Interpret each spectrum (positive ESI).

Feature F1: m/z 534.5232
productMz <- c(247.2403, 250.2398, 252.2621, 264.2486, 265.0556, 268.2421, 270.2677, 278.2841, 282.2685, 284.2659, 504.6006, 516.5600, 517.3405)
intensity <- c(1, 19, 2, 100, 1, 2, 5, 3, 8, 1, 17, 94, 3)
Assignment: Composition C35H68NO2+; not identified further. This scan alone may not settle the call. Some main peaks are unassigned, so the spectrum may be mixed. Observed at 3444 s.

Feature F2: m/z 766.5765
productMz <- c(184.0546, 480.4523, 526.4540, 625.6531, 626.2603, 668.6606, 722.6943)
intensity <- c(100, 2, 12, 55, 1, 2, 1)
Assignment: Best ion formula, uncertain: C44H81NO7P+. This scan alone may not settle the call. Some main peaks are unassigned, so the spectrum may be mixed. Observed at 3370 s.

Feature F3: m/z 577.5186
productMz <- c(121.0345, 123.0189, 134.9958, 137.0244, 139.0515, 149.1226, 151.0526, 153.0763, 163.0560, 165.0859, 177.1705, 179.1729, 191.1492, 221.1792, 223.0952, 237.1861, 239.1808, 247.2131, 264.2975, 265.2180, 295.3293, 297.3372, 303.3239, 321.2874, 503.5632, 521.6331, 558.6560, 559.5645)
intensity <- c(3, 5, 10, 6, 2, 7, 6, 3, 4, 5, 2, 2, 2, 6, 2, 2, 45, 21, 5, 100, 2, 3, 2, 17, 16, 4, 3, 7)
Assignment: Best ion formula, uncertain: C37H69O4+. This scan alone may not settle the call. Observed at 3383 s.

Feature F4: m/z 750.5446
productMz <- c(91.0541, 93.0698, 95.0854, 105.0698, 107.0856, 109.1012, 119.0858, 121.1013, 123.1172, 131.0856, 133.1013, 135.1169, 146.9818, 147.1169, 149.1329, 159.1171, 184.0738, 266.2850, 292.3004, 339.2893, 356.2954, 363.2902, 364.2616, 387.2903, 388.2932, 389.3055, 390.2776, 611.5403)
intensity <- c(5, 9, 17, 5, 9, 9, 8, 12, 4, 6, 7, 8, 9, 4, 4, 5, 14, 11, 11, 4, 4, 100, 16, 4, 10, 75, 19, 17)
ion <- c("C7H7+", "C7H9+", "C7H11+", "C8H9+", "C8H11+", "C8H13+", "C9H11+", "C9H13+", NA, "C10H11+", "C10H13+", "C10H15+", NA, NA, "C11H17+", "C12H15+", "C5H15NO4P+", "C18H36N+", "C20H38N+", "C21H39O3+", "C24H38NO+", "C23H39O3+", "C18H39NO4P+", "C25H39O3+", NA, "C25H41O3+", "C20H41NO4P+", "C41H71O3+ loss of C2H6NO4P")
Assignment: C43H77NO7P+; most likely C43H76NO7P as [M+H]+. No structure assigned. Likely class: Glycerophospholipids. Observed at 3453 s.

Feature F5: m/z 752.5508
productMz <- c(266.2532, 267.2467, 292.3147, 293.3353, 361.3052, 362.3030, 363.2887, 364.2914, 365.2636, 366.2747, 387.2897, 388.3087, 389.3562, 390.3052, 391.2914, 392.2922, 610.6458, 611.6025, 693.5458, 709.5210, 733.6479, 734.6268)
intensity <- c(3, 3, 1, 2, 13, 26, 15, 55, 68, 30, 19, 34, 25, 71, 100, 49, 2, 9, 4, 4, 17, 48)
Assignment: Best ion formula, uncertain: C43H77NO7P+. What was isolated is the M+2 isotope of that ion. Observed at 3355 s.

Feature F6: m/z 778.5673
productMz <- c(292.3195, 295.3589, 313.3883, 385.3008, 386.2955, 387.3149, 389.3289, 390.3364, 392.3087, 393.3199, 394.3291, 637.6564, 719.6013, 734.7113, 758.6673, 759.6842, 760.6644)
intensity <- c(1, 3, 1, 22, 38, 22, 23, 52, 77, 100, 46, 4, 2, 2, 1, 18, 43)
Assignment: Best ion formula, uncertain: C45H79NO7P+. What was isolated is the M+2 isotope of that ion. Observed at 3478 s.

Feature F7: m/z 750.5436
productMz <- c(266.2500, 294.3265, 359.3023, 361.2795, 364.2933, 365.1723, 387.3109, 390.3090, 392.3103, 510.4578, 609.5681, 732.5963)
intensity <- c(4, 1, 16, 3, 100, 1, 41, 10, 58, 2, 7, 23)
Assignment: Composition C43H77NO7P+; not identified further. This scan alone may not settle the call. Observed at 3424 s.

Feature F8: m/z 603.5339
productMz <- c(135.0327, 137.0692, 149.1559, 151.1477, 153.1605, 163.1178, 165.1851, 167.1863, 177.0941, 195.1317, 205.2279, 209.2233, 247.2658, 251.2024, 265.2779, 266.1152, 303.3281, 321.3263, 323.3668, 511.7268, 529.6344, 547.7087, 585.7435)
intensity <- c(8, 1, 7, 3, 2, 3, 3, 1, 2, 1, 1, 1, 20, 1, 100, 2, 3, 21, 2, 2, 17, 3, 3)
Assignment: Best ion formula, uncertain: C39H71O4+. This scan alone may not settle the call. Some main peaks are unassigned, so the spectrum may be mixed. Observed at 3406 s.

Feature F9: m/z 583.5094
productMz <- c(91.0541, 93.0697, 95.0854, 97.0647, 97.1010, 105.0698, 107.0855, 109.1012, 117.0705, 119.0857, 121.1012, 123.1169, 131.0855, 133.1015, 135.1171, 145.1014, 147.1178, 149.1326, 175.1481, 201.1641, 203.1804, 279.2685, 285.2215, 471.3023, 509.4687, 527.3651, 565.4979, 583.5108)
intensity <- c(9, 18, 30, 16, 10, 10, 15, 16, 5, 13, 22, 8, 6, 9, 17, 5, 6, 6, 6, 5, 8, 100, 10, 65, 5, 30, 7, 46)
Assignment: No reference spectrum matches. Formula: undetermined. By mass alone: 149.1326 C11H17+, 145.1014 C11H13+, 135.1171 C10H15+, 133.1015 C10H13+, 131.0855 C10H11+, 123.1169 C9H15+, 121.1012 C9H13+, 119.0857 C9H11+, 117.0705 C9H9+, 109.1012 C8H13+, 107.0855 C8H11+, 105.0698 C8H9+, 97.1010 C7H13+, 95.0854 C7H11+, 93.0697 C7H9+, 91.0541 C7H7+. Observed at 3340 s.

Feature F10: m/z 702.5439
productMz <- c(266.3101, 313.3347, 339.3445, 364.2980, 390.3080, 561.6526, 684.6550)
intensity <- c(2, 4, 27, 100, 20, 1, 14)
ion <- c(NA, NA, NA, "C19H43NO3P+", NA, NA, NA)
Assignment: C39H77NO7P+; most likely C39H76NO7P as [M+H]+. No structure assigned. This scan alone may not settle the call. Observed at 3489 s.

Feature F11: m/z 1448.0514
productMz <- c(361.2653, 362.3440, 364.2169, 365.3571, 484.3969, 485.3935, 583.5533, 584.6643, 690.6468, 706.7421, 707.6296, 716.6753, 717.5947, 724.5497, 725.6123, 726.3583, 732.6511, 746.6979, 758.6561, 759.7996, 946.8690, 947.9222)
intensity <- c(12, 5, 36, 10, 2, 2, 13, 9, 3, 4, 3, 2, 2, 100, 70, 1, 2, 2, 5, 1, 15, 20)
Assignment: Best ion formula, uncertain: C82H149N2O14P2+. This ion alone may not settle the call. Some main peaks are unassigned, so the spectrum may be mixed. Observed at 3342 s.

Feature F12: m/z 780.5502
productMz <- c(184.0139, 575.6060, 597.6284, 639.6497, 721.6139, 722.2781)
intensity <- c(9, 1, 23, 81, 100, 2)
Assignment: Best ion formula, uncertain: C42H80NNaO8P+. This scan alone may not settle the call. Some main peaks are unassigned, so the spectrum may be mixed. Observed at 3357 s.

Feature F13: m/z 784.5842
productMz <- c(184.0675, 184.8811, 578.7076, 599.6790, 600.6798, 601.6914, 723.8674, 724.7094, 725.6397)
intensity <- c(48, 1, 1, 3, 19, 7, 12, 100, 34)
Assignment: Best ion formula, uncertain: C44H83NO8P+. Some main peaks are unassigned, so the spectrum may be mixed. Observed at 3413 s.

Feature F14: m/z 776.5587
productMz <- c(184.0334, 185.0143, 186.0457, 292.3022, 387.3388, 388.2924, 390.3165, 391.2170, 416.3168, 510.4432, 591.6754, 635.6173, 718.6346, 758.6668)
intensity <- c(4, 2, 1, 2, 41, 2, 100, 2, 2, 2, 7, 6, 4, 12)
ion <- c(NA, NA, NA, NA, NA, NA, "C28H40N+", NA, NA, NA, NA, NA, NA, NA)
Assignment: Composition C45H79NO7P+; not identified further. This scan alone may not settle the call. Observed at 3390 s.

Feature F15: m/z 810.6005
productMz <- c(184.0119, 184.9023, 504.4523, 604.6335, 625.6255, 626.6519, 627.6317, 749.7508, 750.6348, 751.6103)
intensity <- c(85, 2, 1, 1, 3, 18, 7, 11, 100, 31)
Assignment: Best ion formula, uncertain: C46H85NO8P+. Some main peaks are unassigned, so the spectrum may be mixed. Observed at 3436 s.

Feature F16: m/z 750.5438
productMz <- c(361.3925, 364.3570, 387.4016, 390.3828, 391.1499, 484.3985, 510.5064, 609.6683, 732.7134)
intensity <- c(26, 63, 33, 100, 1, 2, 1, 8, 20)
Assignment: Composition C43H77NO7P+; not identified further. This scan alone may not settle the call. Observed at 3362 s.

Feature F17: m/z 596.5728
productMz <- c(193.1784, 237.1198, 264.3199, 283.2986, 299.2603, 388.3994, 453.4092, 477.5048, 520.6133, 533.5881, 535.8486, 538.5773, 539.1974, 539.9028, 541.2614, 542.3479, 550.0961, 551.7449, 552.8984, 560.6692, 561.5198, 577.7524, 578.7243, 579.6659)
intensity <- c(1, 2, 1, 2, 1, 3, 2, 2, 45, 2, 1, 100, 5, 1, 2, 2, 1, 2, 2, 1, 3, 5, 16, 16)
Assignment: Likely inorganic or metal-containing ion. Observed at 3347 s.

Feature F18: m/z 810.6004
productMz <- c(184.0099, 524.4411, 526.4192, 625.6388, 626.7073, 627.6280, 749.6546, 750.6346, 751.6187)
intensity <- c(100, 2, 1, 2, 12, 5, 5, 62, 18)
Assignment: Composition C46H85NO8P+; not identified further. This scan alone may not settle the call. Observed at 3501 s.

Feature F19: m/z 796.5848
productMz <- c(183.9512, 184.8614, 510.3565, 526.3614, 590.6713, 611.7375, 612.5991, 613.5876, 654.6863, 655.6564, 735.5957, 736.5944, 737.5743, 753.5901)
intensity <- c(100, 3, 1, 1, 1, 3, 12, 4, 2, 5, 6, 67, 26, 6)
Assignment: Best ion formula, uncertain: C45H83NO8P+. This scan alone may not settle the call. Observed at 3364 s.

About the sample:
Species: Homo sapiens
Mass spectrometer: LTQ Orbitrap Velos
Study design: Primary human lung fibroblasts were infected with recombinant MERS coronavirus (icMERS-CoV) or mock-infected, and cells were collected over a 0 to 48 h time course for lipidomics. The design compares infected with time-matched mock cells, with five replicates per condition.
Material: primary lung fibroblasts
Treatment: mock infection (no virus)
Time: 36 h
Method: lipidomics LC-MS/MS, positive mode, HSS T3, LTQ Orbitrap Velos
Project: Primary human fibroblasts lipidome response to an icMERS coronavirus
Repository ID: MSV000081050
